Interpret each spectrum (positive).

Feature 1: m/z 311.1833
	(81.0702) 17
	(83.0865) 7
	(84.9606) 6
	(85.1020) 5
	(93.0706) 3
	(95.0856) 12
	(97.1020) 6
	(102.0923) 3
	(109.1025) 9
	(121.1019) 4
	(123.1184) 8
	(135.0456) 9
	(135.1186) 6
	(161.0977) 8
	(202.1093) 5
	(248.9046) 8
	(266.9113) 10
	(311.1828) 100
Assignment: Tentative composition C15H28NaO5+. This ion alone may not settle the call. RT 4.8 min.

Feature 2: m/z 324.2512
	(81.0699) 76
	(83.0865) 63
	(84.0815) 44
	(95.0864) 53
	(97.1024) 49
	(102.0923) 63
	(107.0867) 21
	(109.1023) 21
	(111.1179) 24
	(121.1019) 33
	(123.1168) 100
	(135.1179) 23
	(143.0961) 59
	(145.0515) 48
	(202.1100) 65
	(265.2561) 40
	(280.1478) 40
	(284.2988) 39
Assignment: By mass alone: 111.1179 C8H15+, 109.1023 C8H13+, 102.0923 C5H12NO+, 95.0864 C7H11+, 84.0815 C5H10N+, 83.0865 C6H11+, 81.0699 C6H9+. Often a marker: 84.0815 (lysine or pipecolate immonium); isomers are possible. RT 4.8 min.

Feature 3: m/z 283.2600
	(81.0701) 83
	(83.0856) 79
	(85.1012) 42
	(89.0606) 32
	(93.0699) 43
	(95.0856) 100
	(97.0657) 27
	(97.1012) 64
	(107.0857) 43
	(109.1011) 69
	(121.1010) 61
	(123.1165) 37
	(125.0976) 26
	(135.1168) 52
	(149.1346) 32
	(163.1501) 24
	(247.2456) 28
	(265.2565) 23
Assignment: By mass alone: 83.0856 C6H11+, 81.0701 C6H9+. RT 4.8 min.

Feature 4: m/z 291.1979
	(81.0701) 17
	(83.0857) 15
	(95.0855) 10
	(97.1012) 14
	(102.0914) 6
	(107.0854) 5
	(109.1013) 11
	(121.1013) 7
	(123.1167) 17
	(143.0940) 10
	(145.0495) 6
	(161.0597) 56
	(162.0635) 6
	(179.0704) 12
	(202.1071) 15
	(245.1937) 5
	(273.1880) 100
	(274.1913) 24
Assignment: Tentative composition C15H31O3S+. A better scan would help confirm this. RT 4.8 min.
Peaks:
  m/z 81.0701 C6H9+
  m/z 83.0857 C6H11+
  m/z 95.0855 C7H11+
  m/z 97.1012 C7H13+
  m/z 107.0854 C8H11+
  m/z 109.1013 C8H13+
  m/z 245.1937 C14H29OS+ (loss of CH2O2)
  m/z 273.1880 C15H29O2S+ (loss of H2O)

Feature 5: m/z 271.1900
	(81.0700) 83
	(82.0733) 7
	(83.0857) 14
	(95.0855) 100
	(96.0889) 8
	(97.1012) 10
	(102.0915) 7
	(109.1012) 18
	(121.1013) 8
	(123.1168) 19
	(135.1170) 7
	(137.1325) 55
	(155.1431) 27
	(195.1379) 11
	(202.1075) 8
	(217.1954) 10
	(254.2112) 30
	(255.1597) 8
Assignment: Ion C15H27O4+, likely [M+H]+ of C15H26O4; structure open. RT 4.7 min.
Peaks:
  m/z 81.0700 C6H9+
  m/z 83.0857 C6H11+
  m/z 95.0855 C7H11+
  m/z 97.1012 C7H13+
  m/z 109.1012 C8H13+
  m/z 137.1325 C10H17+
  m/z 155.1431 C10H19O+
  m/z 195.1379 C12H19O2+ (loss of C3H8O2)
  m/z 255.1597 C14H23O4+ (loss of CH4)

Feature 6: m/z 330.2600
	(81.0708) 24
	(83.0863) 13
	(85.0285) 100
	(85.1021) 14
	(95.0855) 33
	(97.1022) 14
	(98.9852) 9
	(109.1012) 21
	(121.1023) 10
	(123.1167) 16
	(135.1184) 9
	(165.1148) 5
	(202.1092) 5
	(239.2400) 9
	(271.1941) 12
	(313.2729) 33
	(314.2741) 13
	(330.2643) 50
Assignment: By mass alone: 109.1012 C8H13+, 97.1022 C7H13+, 95.0855 C7H11+, 85.1021 C6H13+, 85.0285 C4H5O2+, 83.0863 C6H11+, 81.0708 C6H9+. RT 4.8 min.

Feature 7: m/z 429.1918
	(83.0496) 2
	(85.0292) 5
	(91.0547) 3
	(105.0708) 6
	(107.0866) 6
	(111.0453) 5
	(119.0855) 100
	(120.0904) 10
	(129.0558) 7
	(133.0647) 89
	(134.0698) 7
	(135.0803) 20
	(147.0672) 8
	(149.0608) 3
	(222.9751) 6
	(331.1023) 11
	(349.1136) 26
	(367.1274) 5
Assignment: Tentative composition C24H29O7+. RT 4.8 min.
Peaks:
  m/z 85.0292 C4H5O2+
  m/z 105.0708 C8H9+
  m/z 107.0866 C8H11+
  m/z 119.0855 C9H11+
  m/z 133.0647 C9H9O+
  m/z 135.0803 C9H11O+

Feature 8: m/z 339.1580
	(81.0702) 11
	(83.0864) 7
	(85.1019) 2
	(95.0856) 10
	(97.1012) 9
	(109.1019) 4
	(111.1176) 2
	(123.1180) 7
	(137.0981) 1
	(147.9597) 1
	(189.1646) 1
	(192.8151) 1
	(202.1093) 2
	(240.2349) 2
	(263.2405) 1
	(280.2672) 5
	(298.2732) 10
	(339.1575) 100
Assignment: By mass alone: 111.1176 C8H15+, 109.1019 C8H13+, 97.1012 C7H13+, 95.0856 C7H11+, 85.1019 C6H13+, 83.0864 C6H11+, 81.0702 C6H9+. RT 4.8 min.

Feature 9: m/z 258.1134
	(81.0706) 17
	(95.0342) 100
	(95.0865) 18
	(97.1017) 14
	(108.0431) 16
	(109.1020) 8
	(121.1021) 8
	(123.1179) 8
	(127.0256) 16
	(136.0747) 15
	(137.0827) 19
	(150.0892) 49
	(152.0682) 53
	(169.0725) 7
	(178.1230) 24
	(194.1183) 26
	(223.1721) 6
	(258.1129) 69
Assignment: By mass alone: 109.1020 C8H13+, 95.0865 C7H11+, 81.0706 C6H9+. RT 4.8 min.

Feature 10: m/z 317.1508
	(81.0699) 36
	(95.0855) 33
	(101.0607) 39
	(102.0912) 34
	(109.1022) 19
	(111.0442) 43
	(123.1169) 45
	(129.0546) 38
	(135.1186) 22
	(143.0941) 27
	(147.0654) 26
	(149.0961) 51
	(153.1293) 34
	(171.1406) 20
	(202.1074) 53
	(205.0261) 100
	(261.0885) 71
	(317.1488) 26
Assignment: Tentative composition C17H21N2O4+. This spectrum alone may not be enough to confirm it. RT 4.7 min.
Peaks:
  m/z 81.0699 C6H9+
  m/z 95.0855 C7H11+
  m/z 101.0607 C5H9O2+
  m/z 102.0912 C5H12NO+
  m/z 109.1022 C8H13+
  m/z 111.0442 C6H7O2+
  m/z 129.0546 C6H9O3+
  m/z 147.0654 C6H11O4+
  m/z 149.0961 C10H13O+
  m/z 202.1074 C9H16NO4+
  m/z 261.0885 C13H13N2O4+ (loss of C4H8)
  m/z 317.1488 C17H21N2O4+ (precursor)

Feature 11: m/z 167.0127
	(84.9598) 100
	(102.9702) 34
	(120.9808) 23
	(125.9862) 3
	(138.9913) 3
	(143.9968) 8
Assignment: Reads as inorganic or metal-containing ion. RT 4.8 min.

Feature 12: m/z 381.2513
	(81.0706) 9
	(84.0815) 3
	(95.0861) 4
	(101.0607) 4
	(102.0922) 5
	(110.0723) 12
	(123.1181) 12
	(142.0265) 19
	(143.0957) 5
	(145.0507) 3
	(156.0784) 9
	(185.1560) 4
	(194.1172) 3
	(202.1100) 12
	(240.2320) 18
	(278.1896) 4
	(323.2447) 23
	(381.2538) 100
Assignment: Neutral losses: C2H8NO4P to 240.2320. By mass alone: 102.0922 C5H12NO+, 101.0607 C5H9O2+, 95.0861 C7H11+, 84.0815 C5H10N+, 81.0706 C6H9+. RT 4.7 min.

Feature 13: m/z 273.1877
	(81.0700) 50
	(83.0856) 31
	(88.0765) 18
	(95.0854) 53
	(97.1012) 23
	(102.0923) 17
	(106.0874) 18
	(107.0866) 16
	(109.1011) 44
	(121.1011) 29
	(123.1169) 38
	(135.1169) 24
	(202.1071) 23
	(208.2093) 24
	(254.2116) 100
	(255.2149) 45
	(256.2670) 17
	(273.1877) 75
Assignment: By mass alone: 109.1011 C8H13+, 107.0866 C8H11+, 97.1012 C7H13+, 95.0854 C7H11+, 83.0856 C6H11+, 81.0700 C6H9+. RT 4.8 min.

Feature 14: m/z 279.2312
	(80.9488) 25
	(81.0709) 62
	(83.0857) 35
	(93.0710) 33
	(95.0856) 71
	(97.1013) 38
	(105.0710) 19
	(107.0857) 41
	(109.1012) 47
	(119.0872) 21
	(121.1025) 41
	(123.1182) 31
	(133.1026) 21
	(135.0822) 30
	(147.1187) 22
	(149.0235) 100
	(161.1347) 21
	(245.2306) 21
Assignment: Ion formula C18H31O2+; adduct and structure open. A better scan would help confirm this. RT 4.8 min.

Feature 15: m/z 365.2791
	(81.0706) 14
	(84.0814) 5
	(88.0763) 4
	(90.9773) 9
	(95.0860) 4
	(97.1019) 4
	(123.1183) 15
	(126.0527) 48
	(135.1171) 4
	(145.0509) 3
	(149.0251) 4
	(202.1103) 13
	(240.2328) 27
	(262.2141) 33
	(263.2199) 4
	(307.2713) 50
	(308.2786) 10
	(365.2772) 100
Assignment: [M+Na]+ of C19H38N2O3; probably Lauramidopropyl betaine, CCCCCCCCCCCC(=O)NCCC[N+](C)(C)CC(=O)[O-] or a near isomer. RT 4.8 min.
Peaks:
  m/z 81.0706 C6H9+
  m/z 84.0814 C5H10N+
  m/z 88.0763 C4H10NO+
  m/z 95.0860 C7H11+
  m/z 97.1019 C7H13+
  m/z 126.0527 C4H9NNaO2+
  m/z 240.2328 C15H30NO+
  m/z 262.2141 C15H29NNaO+
  m/z 307.2713 C17H36N2NaO+ (loss of C2H2O2)
  m/z 365.2772 C19H38N2NaO3+ (precursor)
Chance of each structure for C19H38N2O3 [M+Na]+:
  Lauramidopropyl betaine, CCCCCCCCCCCC(=O)NCCC[N+](C)(C)CC(=O)[O-] 0.88
  none of these 0.12

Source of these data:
Listed for the study as a whole: Homo sapiens, Propionibacterium acnes
Acquired on: Q Exactive
Preparation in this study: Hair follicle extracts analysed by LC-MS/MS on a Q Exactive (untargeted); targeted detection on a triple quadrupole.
Project: hair follicles propimycin detection
MassIVE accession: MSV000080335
